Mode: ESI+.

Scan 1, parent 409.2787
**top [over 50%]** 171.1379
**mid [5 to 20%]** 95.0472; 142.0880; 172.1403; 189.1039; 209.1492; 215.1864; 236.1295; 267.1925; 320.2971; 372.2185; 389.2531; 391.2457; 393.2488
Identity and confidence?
C20H41O8+; most likely C20H40O8 as [M+H]+. No structure assigned. Likely class: Fatty Acyls. A better scan would help confirm this. Estimated probability 0.93. It comes off at 296 s.
Peak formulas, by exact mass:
- m/z 171.1379 C10H19O2+
- m/z 393.2488 C19H37O8+ (loss of CH4)
Chance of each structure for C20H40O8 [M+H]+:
- CCCCCCCC(=O)OCCOCCOCCOCCOCCOCCO (0.42)
- something else (0.58)

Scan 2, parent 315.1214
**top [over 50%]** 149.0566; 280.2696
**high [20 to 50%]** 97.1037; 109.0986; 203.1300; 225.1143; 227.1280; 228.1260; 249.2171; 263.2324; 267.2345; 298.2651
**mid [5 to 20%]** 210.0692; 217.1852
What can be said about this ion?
Best ion formula, uncertain: C18H19O5+. A better scan would help confirm this. Some main peaks are unassigned, so the spectrum may be mixed. It comes off at 297 s.

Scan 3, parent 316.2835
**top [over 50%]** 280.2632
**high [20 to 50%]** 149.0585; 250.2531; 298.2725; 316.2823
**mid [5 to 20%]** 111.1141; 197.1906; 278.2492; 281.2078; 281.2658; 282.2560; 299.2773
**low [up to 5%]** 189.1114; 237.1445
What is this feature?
C18H38NO3+; most likely C18H37NO3 as [M+H]+. No structure assigned. Estimated probability 0.80. It comes off at 300 s.
Peak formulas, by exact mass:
- m/z 197.1906 C13H25O+
- m/z 250.2531 C17H32N+ (loss of CH6O3)
- m/z 280.2632 C18H34NO+ (loss of 2 H2O)
- m/z 298.2725 C18H36NO2+ (loss of H2O)
- m/z 316.2823 C18H38NO3+ (precursor)

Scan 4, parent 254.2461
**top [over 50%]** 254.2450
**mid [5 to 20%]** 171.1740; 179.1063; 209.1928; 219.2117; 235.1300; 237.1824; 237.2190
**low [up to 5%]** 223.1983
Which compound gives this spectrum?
Best ion formula, uncertain: C16H32NO+. A better scan would help confirm this. It comes off at 293 s.

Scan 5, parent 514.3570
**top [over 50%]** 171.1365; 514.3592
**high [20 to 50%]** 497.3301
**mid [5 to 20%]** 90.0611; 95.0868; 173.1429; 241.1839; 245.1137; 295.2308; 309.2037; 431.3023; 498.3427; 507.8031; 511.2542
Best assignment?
C24H52NO10+; most likely C24H48O10 as [M+NH4]+. No structure assigned. Likely class: Fatty Acyls. A better scan would help confirm this. Estimated probability 0.92. It comes off at 300 s.
Peak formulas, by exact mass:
- m/z 171.1365 C10H19O2+
- m/z 431.3023 C23H43O7+ (loss of CH9NO3)
- m/z 497.3301 C24H49O10+ (loss of NH3)
- m/z 514.3592 C24H52NO10+ (precursor)
Chance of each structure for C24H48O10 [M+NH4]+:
- CCCCCCCC(=O)OCCOCCOCCOCCOCCOCCOCCOCCO (0.38)
- CCCCC(CC)C(=O)OCCOCCOCCOCCOCCOCCOCCOCCO (0.21)
- something else (0.41)

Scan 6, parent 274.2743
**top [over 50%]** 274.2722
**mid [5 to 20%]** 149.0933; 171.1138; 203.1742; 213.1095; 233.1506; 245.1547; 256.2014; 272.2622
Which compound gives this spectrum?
Best ion formula, uncertain: C16H36NO2+. It comes off at 293 s.

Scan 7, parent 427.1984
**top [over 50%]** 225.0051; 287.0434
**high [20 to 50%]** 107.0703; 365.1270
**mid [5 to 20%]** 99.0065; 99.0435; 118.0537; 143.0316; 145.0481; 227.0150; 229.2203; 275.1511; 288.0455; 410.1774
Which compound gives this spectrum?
C18H35O9S+; most likely C18H34O9S as [M+H]+. No structure assigned. Likely class: Fatty Acyls. A better scan would help confirm this. Estimated probability 0.91. It comes off at 302 s.
Peak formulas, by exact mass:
- m/z 99.0065 C4H3O3+
- m/z 99.0435 C5H7O2+
- m/z 107.0703 C4H11O3+
- m/z 145.0481 C6H9O4+
- m/z 225.0051 C6H9O7S+
- m/z 287.0434 C8H15O9S+
- m/z 365.1270 C15H25O8S+ (loss of C3H10O)
Chance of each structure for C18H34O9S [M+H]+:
- CCCCCCCCCCOCCOCCOC(=O)CC(C(=O)O)S(=O)(=O)O (in silico) (0.08)
- CCCCCCCCCCOCCOCCOC(=O)C(CC(=O)O)S(=O)(=O)O (in silico) (0.08)
- something else (0.84)

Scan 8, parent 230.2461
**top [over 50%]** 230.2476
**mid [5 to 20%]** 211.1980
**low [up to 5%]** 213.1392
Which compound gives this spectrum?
Best ion formula, uncertain: C14H32NO+. A better scan would help confirm this. It comes off at 294 s.

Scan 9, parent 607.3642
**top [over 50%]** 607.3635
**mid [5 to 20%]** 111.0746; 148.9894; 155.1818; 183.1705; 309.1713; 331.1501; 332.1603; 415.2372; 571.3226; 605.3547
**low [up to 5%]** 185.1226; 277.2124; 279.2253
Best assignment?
Best ion formula, uncertain: C28H56NaO12+. Another ion of the same compound would help confirm this. It comes off at 303 s.

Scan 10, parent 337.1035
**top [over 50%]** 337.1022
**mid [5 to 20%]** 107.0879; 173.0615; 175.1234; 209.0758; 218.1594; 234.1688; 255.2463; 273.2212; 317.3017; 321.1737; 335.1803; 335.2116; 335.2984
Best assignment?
Best ion formula, uncertain: C18H18NaO5+. Another ion of the same compound would help confirm this. It comes off at 300 s.

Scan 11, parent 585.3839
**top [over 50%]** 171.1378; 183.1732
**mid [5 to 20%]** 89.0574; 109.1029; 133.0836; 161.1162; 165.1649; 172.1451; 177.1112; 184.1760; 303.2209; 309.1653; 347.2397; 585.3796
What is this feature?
Best ion formula, uncertain: C28H57O12+. Estimated probability 0.84. It comes off at 303 s.
Peak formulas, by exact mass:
- m/z 161.1162 C8H17O3+
- m/z 165.1649 C12H21+
- m/z 171.1378 C10H19O2+
- m/z 177.1112 C8H17O4+
- m/z 183.1732 C12H23O+
- m/z 347.2397 C18H35O6+
- m/z 585.3796 C28H57O12+ (precursor)
Chance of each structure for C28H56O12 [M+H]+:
- CCCCCCCC(=O)OCCOCCOCCOCCOCCOCCOCCOCCOCCOCCO (0.15)
- CCCCC(CC)C(=O)OCCOCCOCCOCCOCCOCCOCCOCCOCCOCCO (0.08)
- CCCCCCCC(=O)OCCOCCOCCOCCOCC(O)COCCOCCOCCOCCOC (0.03)
- something else (0.74)

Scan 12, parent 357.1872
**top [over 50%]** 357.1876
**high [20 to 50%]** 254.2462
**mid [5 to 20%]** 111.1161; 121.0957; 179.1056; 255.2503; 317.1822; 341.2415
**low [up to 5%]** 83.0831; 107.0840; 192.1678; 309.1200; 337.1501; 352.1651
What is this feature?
Small ions: 121.0957 C4H13N2O2+, 111.1161 C8H15+. It comes off at 295 s.

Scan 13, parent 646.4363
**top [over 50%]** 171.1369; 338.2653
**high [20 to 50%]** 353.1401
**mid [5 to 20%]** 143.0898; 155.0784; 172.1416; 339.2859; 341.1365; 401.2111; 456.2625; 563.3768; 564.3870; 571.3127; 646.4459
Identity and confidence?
Composition C30H64NO13+; not identified further. A better scan would help confirm this. It comes off at 303 s.

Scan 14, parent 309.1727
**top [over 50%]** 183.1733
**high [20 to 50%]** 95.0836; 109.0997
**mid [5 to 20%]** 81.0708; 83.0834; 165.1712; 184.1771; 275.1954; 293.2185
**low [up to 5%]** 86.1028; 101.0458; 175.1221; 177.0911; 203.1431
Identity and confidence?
C14H29O5S+; most likely C14H28O5S as [M+H]+. No structure assigned. A better scan would help confirm this. Estimated probability 0.75. It comes off at 305 s.
Peak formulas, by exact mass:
- m/z 81.0708 C6H9+
- m/z 109.0997 C8H13+
- m/z 177.0911 C11H13O2+
- m/z 183.1733 C12H23O+
- m/z 203.1431 C14H19O+
Chance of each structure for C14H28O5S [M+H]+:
- 2-dodecanoyloxyethanesulfonic acid, CCCCCCCCCCCC(=O)OCCS(=O)(=O)O (0.26)
- 2-hydroxyethylsulfonyl dodecanoate, CCCCCCCCCCCC(=O)OS(=O)(=O)CCO (0.03)
- something else (0.71)

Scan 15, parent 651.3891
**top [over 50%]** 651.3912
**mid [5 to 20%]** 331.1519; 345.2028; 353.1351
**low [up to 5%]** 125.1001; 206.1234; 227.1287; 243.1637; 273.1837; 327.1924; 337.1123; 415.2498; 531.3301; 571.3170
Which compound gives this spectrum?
Best ion formula, uncertain: C30H60NaO13+. Another ion of the same compound would help confirm this. Estimated probability 0.70. It comes off at 303 s.
Peak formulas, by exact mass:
- m/z 227.1287 C12H19O4+
- m/z 415.2498 C18H39O10+
- m/z 651.3912 C30H60NaO13+ (precursor)

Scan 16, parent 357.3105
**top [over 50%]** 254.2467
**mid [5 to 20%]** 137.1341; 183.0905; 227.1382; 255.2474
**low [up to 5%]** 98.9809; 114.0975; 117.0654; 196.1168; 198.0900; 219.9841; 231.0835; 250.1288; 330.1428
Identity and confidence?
Best ion formula, uncertain: C20H41N2O3+. Estimated probability 0.84. It comes off at 294 s.
Peak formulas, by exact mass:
- m/z 254.2467 C16H32NO+

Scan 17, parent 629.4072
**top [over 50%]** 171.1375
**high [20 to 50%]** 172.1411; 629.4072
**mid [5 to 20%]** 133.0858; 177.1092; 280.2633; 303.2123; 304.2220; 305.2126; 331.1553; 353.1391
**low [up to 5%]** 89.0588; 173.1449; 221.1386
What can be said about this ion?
Best ion formula, uncertain: C30H61O13+. Estimated probability 0.60. It comes off at 303 s.
Peak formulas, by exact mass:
- m/z 89.0588 C4H9O2+
- m/z 133.0858 C6H13O3+
- m/z 171.1375 C10H19O2+
- m/z 221.1386 C10H21O5+
- m/z 303.2123 C23H27+
- m/z 305.2126 C19H29O3+
- m/z 331.1553 C19H23O5+
- m/z 629.4072 C30H61O13+ (precursor)
Chance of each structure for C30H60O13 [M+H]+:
- CCCCC(CC)C(=O)OCCOCCOCCOCCOCCOCCOCCOCCOCCOCCOCCO (0.14)
- CCCCCCCC(=O)OCCOCCOCCOCCOCCOCCOCCOCCOCCOCCOCCO (0.08)
- something else (0.78)

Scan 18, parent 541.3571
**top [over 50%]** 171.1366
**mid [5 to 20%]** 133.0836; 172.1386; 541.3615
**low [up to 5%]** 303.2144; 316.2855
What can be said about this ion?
Best ion formula, uncertain: C26H53O11+. Another ion of the same compound would help confirm this. Estimated probability 0.83. It comes off at 300 s.
Peak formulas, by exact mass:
- m/z 171.1366 C10H19O2+
- m/z 303.2144 C16H31O5+
- m/z 541.3615 C26H53O11+ (precursor)

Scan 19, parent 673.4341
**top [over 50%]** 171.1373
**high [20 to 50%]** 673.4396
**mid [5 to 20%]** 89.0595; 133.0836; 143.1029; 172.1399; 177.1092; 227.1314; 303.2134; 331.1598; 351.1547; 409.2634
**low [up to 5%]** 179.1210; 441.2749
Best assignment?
Best ion formula, uncertain: C32H65O14+. Estimated probability 0.73. It comes off at 303 s.
Peak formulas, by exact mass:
- m/z 89.0595 C4H9O2+
- m/z 171.1373 C10H19O2+
- m/z 331.1598 C12H27O10+
- m/z 673.4396 C32H65O14+ (precursor)

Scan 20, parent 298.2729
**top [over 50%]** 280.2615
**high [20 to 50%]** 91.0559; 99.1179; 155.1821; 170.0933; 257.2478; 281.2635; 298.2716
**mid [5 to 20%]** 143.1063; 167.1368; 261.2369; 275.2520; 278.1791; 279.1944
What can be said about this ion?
Composition C18H36NO2+; not identified further. Some main peaks are unassigned, so the spectrum may be mixed. It comes off at 302 s.

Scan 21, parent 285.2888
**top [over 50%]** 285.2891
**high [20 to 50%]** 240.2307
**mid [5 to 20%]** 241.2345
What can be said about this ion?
Likely N-[3-(Dimethylamino)propyl]dodecanamide, CCCCCCCCCCCC(=O)NCCCN(C)C or a close isomer (C17H36N2O, [M+H]+). Likely class: Fatty Acyls. Estimated probability 0.90. It comes off at 294 s.
Peak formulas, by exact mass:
- m/z 240.2307 C15H30NO+ (loss of C2H7N)
- m/z 285.2891 C17H37N2O+ (precursor)
Chance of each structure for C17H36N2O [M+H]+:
- N-[3-(Dimethylamino)propyl]dodecanamide, CCCCCCCCCCCC(=O)NCCCN(C)C (0.90)
- something else (0.10)

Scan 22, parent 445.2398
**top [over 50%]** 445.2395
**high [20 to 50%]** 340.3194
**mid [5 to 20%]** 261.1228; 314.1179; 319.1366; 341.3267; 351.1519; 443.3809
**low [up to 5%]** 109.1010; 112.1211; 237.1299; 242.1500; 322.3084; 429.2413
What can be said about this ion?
Composition C20H38NaO9+; not identified further. A better scan would help confirm this. It comes off at 300 s.

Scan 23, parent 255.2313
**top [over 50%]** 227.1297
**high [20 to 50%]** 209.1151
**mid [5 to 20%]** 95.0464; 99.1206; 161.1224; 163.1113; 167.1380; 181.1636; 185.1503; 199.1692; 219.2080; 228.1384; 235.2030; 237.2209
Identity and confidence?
Best ion formula, uncertain: C16H31O2+. Some main peaks are unassigned, so the spectrum may be mixed. It comes off at 296 s.

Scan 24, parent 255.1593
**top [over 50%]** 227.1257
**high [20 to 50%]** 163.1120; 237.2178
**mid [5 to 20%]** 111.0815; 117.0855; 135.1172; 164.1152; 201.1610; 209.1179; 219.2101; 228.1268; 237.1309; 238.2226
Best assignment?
Best ion formula, uncertain: C14H23O4+. A better scan would help confirm this. Estimated probability 0.81. It comes off at 297 s.
Peak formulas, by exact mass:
- m/z 111.0815 C7H11O+
- m/z 135.1172 C10H15+
- m/z 163.1120 C11H15O+ (loss of C3H8O3)
- m/z 209.1179 C12H17O3+ (loss of C2H6O)
- m/z 227.1257 C12H19O4+ (loss of C2H4)
Chance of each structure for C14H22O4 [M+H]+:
- CCOC(=O)CCC12CCC(C(=O)O)(CC1)CC2 (0.06)
- CCOC(=O)CC1(C)CCC2C1C(=O)OC2(C)C (0.04)
- something else (0.90)

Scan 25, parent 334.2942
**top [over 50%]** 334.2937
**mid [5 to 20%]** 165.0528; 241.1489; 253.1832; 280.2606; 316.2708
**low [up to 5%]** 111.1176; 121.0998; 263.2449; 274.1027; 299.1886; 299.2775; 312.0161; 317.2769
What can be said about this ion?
Best ion formula, uncertain: C18H40NO4+. A better scan would help confirm this. It comes off at 301 s.

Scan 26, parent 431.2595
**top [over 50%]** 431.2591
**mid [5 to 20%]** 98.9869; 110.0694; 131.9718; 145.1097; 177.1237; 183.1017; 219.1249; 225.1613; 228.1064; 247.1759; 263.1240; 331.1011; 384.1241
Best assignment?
Composition C20H40NaO8+; not identified further. Another ion of the same compound would help confirm this. It comes off at 297 s.

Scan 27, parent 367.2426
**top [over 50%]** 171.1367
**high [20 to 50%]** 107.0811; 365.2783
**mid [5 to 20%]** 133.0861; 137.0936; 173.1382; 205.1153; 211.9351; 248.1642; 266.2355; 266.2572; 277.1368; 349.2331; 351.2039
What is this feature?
Candidate ion formulas, none certain: C17H31N6O3+, score 0.13. Neutral losses: H2O to 349.2331. Small ions: 173.1382 C7H17N4O+. It comes off at 293 s.

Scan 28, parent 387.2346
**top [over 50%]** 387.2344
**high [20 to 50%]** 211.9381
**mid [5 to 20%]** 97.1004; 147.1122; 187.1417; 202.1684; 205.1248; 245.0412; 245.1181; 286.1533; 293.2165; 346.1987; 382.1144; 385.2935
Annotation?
Composition C18H36NaO7+; not identified further. Another ion of the same compound would help confirm this. It comes off at 295 s.

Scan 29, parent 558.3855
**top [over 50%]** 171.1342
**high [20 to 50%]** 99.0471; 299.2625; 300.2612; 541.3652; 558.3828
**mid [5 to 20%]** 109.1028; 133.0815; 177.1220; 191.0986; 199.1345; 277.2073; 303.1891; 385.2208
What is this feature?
Composition C26H56NO11+; not identified further. A better scan would help confirm this. Some main peaks are unassigned, so the spectrum may be mixed. It comes off at 302 s.

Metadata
Species: Homo sapiens
Acquired on: maXis
Preparation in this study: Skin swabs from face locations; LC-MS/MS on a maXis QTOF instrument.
Treatment: Colgate facial cleanser
Time: day 1, 0 hours after first use
Material: facial skin swab
Project: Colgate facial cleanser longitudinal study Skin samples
Keywords: Facial cleanser, skin, temporal
